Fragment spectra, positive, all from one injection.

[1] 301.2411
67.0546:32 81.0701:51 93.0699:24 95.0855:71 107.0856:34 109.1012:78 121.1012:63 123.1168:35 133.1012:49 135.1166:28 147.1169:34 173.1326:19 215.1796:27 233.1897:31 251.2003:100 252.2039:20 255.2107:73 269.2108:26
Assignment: Fragments with one fitting formula: 123.1168 C9H15+, 109.1012 C8H13+, 95.0855 C7H11+, 93.0699 C7H9+, 81.0701 C6H9+, 67.0546 C5H7+. No confident formula. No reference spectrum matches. tR 4.8 min.

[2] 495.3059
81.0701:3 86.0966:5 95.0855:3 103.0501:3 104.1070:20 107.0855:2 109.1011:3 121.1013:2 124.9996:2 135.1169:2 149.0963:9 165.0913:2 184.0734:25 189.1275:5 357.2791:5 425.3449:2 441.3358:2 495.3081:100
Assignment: Fragments with one fitting formula: 149.0963 C10H13O+, 135.1169 C10H15+, 109.1011 C8H13+, 107.0855 C8H11+, 104.1070 C5H14NO+, 103.0501 C3H7N2O2+, 95.0855 C7H11+, 86.0966 C5H12N+, 81.0701 C6H9+. Often a marker: 104.1070 (choline); isomers are possible. Candidate ion formulas, none certain: C26H43N2O7+ (score 0.43, explains 87%). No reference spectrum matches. tR 4.9 min.

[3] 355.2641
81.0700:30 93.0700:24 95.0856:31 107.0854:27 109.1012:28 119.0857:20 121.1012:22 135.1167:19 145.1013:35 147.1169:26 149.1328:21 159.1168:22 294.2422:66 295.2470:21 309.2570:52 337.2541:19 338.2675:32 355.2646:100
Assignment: Ion formula probably C24H35O2+. Confidence 0.82. tR 4.8 min.
Peaks:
- 81.0700 = C6H9+
- 93.0700 = C7H9+
- 95.0856 = C7H11+
- 107.0854 = C8H11+
- 109.1012 = C8H13+
- 119.0857 = C9H11+
- 135.1167 = C10H15+
- 145.1013 = C11H13+
- 147.1169 = C11H15+
- 149.1328 = C11H17+
- 159.1168 = C12H15+
- 309.2570 = C23H33+ (CH2O2 lost)
- 337.2541 = C24H33O+ (H2O lost)
- 355.2646 = C24H35O2+ precursor
Possible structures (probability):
- 12-Ketolithocholic acid, CC(CCC(=O)O)C1CCC2C3CCC4CC(O)CCC4(C)C3CC(=O)C12C as [M+H-2H2O]+: 7%
- CC(C=CC(=O)O)C1CCC2C3CCC4CCCCC4(C)C3CC(=O)C12C as [M+H-H2O]+: 6%
- not listed: 87%

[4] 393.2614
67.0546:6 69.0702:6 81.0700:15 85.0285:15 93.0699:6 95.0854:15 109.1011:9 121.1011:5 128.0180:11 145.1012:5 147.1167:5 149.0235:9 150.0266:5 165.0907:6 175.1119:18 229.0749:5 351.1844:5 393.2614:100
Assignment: Likely formula C21H38O5 ([M+Na]+, ion C21H38NaO5+). Confidence 0.81. tR 4.9 min.
Peaks:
- 67.0546 = C5H7+
- 69.0702 = C5H9+
- 81.0700 = C6H9+
- 85.0285 = C4H5O2+
- 93.0699 = C7H9+
- 95.0854 = C7H11+
- 109.1011 = C8H13+
- 145.1012 = C11H13+
- 147.1167 = C11H15+
- 165.0907 = C10H13O2+
- 175.1119 = C12H15O+
- 393.2614 = C21H38NaO5+ precursor

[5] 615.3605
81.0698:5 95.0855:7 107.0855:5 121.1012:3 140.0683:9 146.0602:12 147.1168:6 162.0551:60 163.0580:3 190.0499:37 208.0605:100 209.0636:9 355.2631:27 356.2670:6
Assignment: Ion formula probably C34H51N2O8+. Confidence 0.65. tR 4.9 min.
Peaks:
- 81.0698 = C6H9+
- 95.0855 = C7H11+
- 107.0855 = C8H11+
- 146.0602 = C9H8NO+
- 147.1168 = C11H15+
- 162.0551 = C9H8NO2+
- 190.0499 = C10H8NO3+
- 208.0605 = C10H10NO4+
- 355.2631 = C24H35O2+

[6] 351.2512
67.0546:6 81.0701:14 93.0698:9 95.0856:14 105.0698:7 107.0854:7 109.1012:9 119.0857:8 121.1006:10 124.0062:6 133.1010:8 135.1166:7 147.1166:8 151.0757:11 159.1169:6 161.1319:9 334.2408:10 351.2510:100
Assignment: Ion formula probably C21H35O4+. This scan alone may not settle the call. Confidence 0.75. tR 4.9 min.
Peaks:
- 67.0546 = C5H7+
- 81.0701 = C6H9+
- 93.0698 = C7H9+
- 95.0856 = C7H11+
- 105.0698 = C8H9+
- 107.0854 = C8H11+
- 109.1012 = C8H13+
- 119.0857 = C9H11+
- 135.1166 = C10H15+
- 147.1166 = C11H15+
- 151.0757 = C9H11O2+
- 159.1169 = C12H15+
- 161.1319 = C12H17+
- 351.2510 = C21H35O4+ precursor

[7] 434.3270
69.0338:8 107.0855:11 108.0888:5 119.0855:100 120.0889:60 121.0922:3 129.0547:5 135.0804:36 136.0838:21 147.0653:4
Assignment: Ion formula probably C26H44NO4+. This scan alone may not settle the call. Confidence 0.90. tR 4.8 min.
Peaks:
- 69.0338 = C4H5O+
- 107.0855 = C8H11+
- 119.0855 = C9H11+
- 129.0547 = C6H9O3+
- 135.0804 = C9H11O+

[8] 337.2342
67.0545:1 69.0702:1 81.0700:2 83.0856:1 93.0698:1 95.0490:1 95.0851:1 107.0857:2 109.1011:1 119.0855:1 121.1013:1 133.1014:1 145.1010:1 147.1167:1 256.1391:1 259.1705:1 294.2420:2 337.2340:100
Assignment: Likely formula C18H34O4 ([M+Na]+, ion C18H34NaO4+). This scan alone may not settle the call. Confidence 0.84. tR 4.8 min.
Peaks:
- 67.0545 = C5H7+
- 69.0702 = C5H9+
- 81.0700 = C6H9+
- 83.0856 = C6H11+
- 93.0698 = C7H9+
- 95.0490 = C6H7O+
- 95.0851 = C7H11+
- 107.0857 = C8H11+
- 109.1011 = C8H13+
- 119.0855 = C9H11+
- 145.1010 = C11H13+
- 147.1167 = C11H15+
- 337.2340 = C18H34NaO4+ precursor

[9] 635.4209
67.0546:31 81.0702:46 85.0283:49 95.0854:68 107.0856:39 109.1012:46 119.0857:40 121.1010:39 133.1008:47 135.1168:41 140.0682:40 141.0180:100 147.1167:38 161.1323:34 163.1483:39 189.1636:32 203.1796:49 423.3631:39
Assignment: Fragments with one fitting formula: 163.1483 C12H19+, 161.1323 C12H17+, 147.1167 C11H15+, 135.1168 C10H15+, 119.0857 C9H11+, 109.1012 C8H13+, 107.0856 C8H11+, 95.0854 C7H11+, 85.0283 C4H5O2+, 81.0702 C6H9+, 67.0546 C5H7+. No confident formula. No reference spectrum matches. tR 4.8 min.

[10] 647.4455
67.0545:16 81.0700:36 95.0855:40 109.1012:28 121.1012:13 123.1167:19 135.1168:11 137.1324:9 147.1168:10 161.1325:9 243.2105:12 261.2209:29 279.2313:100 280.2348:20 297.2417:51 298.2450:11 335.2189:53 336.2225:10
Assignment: Fragments with one fitting formula: 161.1325 C12H17+, 147.1168 C11H15+, 137.1324 C10H17+, 135.1168 C10H15+, 123.1167 C9H15+, 109.1012 C8H13+, 95.0855 C7H11+, 81.0700 C6H9+, 67.0545 C5H7+. No confident formula. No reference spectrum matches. tR 4.9 min.

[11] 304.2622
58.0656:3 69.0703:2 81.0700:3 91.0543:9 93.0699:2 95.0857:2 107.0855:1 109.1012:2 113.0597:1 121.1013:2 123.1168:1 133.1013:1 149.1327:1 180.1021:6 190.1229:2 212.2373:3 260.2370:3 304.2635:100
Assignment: Ion formula probably C20H34NO+. Confidence 0.83. tR 4.9 min.
Peaks:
- 58.0656 = C3H8N+
- 69.0703 = C5H9+
- 81.0700 = C6H9+
- 91.0543 = C7H7+
- 93.0699 = C7H9+
- 95.0857 = C7H11+
- 107.0855 = C8H11+
- 109.1012 = C8H13+
- 123.1168 = C9H15+
- 149.1327 = C11H17+
- 190.1229 = C12H16NO+
- 212.2373 = C14H30N+ (C6H4O lost)
- 260.2370 = C18H30N+ (C2H4O lost)
- 304.2635 = C20H34NO+ precursor

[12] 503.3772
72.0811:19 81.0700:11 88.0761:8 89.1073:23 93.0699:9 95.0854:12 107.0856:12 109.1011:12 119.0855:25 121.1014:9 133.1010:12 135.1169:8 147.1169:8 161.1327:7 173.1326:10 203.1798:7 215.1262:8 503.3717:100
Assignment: Fragments with one fitting formula: 173.1326 C13H17+, 161.1327 C12H17+, 147.1169 C11H15+, 135.1169 C10H15+, 119.0855 C9H11+, 109.1011 C8H13+, 107.0856 C8H11+, 95.0854 C7H11+, 93.0699 C7H9+, 89.1073 C4H13N2+, 88.0761 C4H10NO+, 81.0700 C6H9+, 72.0811 C4H10N+. No confident formula. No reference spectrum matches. tR 4.8 min.

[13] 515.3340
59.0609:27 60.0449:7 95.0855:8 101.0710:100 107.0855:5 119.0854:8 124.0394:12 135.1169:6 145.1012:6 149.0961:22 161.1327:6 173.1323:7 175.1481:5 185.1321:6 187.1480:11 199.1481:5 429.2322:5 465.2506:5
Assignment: Composition C31H47O6+; not identified further. This scan alone may not settle the call. Much of the strong signal is not assigned to this ion. tR 4.8 min.

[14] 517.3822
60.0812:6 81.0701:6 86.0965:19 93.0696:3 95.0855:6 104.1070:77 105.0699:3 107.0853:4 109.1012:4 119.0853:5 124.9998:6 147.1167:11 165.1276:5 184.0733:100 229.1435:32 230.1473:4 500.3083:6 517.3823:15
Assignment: Fragments with one fitting formula: 147.1167 C11H15+, 104.1070 C5H14NO+, 95.0855 C7H11+, 86.0965 C5H12N+, 81.0701 C6H9+, 60.0812 C3H10N+. Often a marker: 104.1070 (choline); isomers are possible. No confident formula. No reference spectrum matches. tR 4.9 min.

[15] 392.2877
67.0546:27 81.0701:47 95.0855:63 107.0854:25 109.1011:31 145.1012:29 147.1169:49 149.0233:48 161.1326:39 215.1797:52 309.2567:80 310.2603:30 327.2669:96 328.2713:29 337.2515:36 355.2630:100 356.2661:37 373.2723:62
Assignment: Tentatively 12-Ketolithocholic acid, CC(CCC(=O)O)C1CCC2C3CCC4CC(O)CCC4(C)C3CC(=O)C12C or a related isomer (C24H38O4, [M+H]+). Class: Steroids and steroid derivatives. What was isolated is the M+1 isotope of that ion. Confidence 0.65. tR 4.8 min.

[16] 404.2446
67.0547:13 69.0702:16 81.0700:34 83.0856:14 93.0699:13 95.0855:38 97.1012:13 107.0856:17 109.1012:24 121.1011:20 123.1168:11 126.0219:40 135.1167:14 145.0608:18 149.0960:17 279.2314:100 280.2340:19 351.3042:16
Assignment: Tentatively the lipid FA 18:2;O amide of taurine (C20H37NO5S, [M+H]+). Confidence 0.65. tR 4.9 min.
Peaks:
- 67.0547 = C5H7+
- 69.0702 = C5H9+
- 81.0700 = C6H9+
- 83.0856 = C6H11+
- 93.0699 = C7H9+
- 95.0855 = C7H11+
- 97.1012 = C7H13+
- 107.0856 = C8H11+
- 109.1012 = C8H13+
- 123.1168 = C9H15+
- 126.0219 = C2H8NO3S+
- 135.1167 = C10H15+
- 149.0960 = C10H13O+
- 279.2314 = C18H31O2+

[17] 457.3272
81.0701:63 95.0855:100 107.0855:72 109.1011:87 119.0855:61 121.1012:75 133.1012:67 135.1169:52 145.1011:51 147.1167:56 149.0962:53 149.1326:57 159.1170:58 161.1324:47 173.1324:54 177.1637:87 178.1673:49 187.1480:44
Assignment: Candidate ion formulas, none certain: C24H45N2O6+ (score 0.63, explains 95%). The first would be C24H44N2O6 as [M+H]+. Assuming C24H45N2O6+: main product ions: 187.1480 C14H19+, 177.1637 C13H21+, 173.1324 C13H17+, 161.1324 C12H17+, 159.1170 C12H15+, 149.1326 C11H17+, 149.0962 C10H13O+, 147.1167 C11H15+, 145.1011 C11H13+, 135.1169 C10H15+, 119.0855 C9H11+, 109.1011 C8H13+, 107.0855 C8H11+, 95.0855 C7H11+, 81.0701 C6H9+. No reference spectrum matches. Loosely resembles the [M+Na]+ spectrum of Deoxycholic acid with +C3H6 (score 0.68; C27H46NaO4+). tR 4.9 min.

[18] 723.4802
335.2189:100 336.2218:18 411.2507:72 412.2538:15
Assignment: Ion formula probably C42H68NaO8+. This ion alone may not settle the call. Confidence 0.64. tR 4.8 min.
Peaks:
- 335.2189 = C18H32NaO4+
- 411.2507 = C24H36NaO4+

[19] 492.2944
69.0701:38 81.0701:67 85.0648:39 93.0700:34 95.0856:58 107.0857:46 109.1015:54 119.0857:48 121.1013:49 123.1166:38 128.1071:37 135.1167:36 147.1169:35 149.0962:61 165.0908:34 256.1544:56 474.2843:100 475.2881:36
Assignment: Losses from the precursor: H2O to 474.2843. Candidate ion formulas, none certain: C27H42NO7+ (score 0.84, explains 96%); C25H43NNaO7+ (score 0.13, explains 100%). The first would be C27H41NO7 as [M+H]+. Assuming C27H42NO7+: fragments: 474.2843 C27H40NO6+, 256.1544 C13H22NO4+, 165.0908 C10H13O2+, 149.0962 C10H13O+, 147.1169 C11H15+, 135.1167 C10H15+, 128.1071 C7H14NO+, 123.1166 C9H15+, 119.0857 C9H11+, 109.1015 C8H13+, 107.0857 C8H11+, 95.0856 C7H11+, 93.0700 C7H9+, 85.0648 C5H9O+, 81.0701 C6H9+, 69.0701 C5H9+. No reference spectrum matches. tR 4.8 min.

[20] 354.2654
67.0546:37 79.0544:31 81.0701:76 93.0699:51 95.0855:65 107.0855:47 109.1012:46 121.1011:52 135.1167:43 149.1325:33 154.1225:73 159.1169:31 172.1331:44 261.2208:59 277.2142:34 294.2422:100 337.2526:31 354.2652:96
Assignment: Likely formula C20H35NO4 ([M+H]+, ion C20H36NO4+). Confidence 0.77. tR 4.9 min.
Peaks:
- 67.0546 = C5H7+
- 79.0544 = C6H7+
- 81.0701 = C6H9+
- 93.0699 = C7H9+
- 95.0855 = C7H11+
- 107.0855 = C8H11+
- 109.1012 = C8H13+
- 135.1167 = C10H15+
- 149.1325 = C11H17+
- 154.1225 = C9H16NO+
- 159.1169 = C12H15+
- 172.1331 = C9H18NO2+
- 261.2208 = C18H29O+ (C2H7NO3 lost)
- 294.2422 = C18H32NO2+ (C2H4O2 lost)
- 354.2652 = C20H36NO4+ precursor

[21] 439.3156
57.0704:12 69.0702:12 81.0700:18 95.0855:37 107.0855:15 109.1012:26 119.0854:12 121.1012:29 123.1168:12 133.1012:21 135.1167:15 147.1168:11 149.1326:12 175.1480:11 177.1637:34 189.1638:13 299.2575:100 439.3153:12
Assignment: Ion formula probably C27H44NaO3+. This ion alone may not settle the call. Confidence 0.71. tR 4.9 min.
Peaks:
- 57.0704 = C4H9+
- 69.0702 = C5H9+
- 81.0700 = C6H9+
- 95.0855 = C7H11+
- 107.0855 = C8H11+
- 109.1012 = C8H13+
- 119.0854 = C9H11+
- 123.1168 = C9H15+
- 135.1167 = C10H15+
- 147.1168 = C11H15+
- 149.1326 = C11H17+
- 175.1480 = C13H19+
- 177.1637 = C13H21+
- 189.1638 = C14H21+
- 299.2575 = C18H35O3+
- 439.3153 = C27H44NaO3+ precursor

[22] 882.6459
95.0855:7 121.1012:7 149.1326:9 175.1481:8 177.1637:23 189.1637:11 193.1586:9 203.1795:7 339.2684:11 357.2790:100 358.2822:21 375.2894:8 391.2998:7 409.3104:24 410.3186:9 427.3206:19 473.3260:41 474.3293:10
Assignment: Ion formula probably C53H88NO9+. Confidence 0.54. tR 5.0 min.
Peaks:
- 95.0855 = C7H11+
- 149.1326 = C11H17+
- 175.1481 = C13H19+
- 177.1637 = C13H21+
- 189.1637 = C14H21+
- 193.1586 = C13H21O+
- 203.1795 = C15H23+
- 339.2684 = C24H35O+
- 357.2790 = C24H37O2+
- 375.2894 = C24H39O3+
- 391.2998 = C28H39O+
- 409.3104 = C28H41O2+
- 427.3206 = C28H43O3+
- 473.3260 = C29H45O5+

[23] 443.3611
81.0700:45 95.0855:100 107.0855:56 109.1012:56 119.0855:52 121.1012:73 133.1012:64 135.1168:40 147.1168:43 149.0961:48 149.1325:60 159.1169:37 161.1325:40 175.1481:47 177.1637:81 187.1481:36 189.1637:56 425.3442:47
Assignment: Fragments with one fitting formula: 161.1325 C12H17+, 159.1169 C12H15+, 149.1325 C11H17+, 149.0961 C10H13O+, 147.1168 C11H15+, 135.1168 C10H15+, 119.0855 C9H11+, 109.1012 C8H13+, 107.0855 C8H11+, 95.0855 C7H11+, 81.0700 C6H9+. Candidate ion formulas, none certain: C28H47N2O2+ (score 0.15, explains 95%). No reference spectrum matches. tR 4.9 min.

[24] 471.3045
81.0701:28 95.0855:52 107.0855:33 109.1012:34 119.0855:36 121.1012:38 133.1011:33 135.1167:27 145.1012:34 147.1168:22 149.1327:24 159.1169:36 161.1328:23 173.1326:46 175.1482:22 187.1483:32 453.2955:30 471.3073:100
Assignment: Candidate ion formulas, none certain: C36H39+ (score 0.53, explains 95%); C24H43N2O7+ (score 0.27, explains 100%). Assuming C36H39+: fragments: 187.1483 C14H19+, 175.1482 C13H19+, 173.1326 C13H17+, 161.1328 C12H17+, 159.1169 C12H15+, 149.1327 C11H17+, 147.1168 C11H15+, 145.1012 C11H13+, 135.1167 C10H15+, 119.0855 C9H11+, 109.1012 C8H13+, 107.0855 C8H11+, 95.0855 C7H11+, 81.0701 C6H9+. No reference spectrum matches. tR 4.9 min.

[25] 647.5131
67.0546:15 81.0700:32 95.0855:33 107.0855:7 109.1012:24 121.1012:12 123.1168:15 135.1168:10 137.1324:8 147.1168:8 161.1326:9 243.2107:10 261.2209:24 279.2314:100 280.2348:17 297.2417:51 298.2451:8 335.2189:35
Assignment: Fragments with one fitting formula: 161.1326 C12H17+, 147.1168 C11H15+, 137.1324 C10H17+, 135.1168 C10H15+, 123.1168 C9H15+, 109.1012 C8H13+, 107.0855 C8H11+, 95.0855 C7H11+, 81.0700 C6H9+, 67.0546 C5H7+. Candidate ion formulas, none certain: C35H72N2O6P+ (score 0.23, explains 92%). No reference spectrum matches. tR 4.9 min.

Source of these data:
Source: Mus musculus
MS platform: Q Exactive
Study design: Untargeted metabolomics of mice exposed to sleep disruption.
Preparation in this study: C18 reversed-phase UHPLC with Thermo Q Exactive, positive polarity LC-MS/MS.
Treatment: sleep disruption (group not specified)
Method: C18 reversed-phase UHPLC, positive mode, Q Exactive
Strain: C57BL/6N
Study: ONR MouseStudy
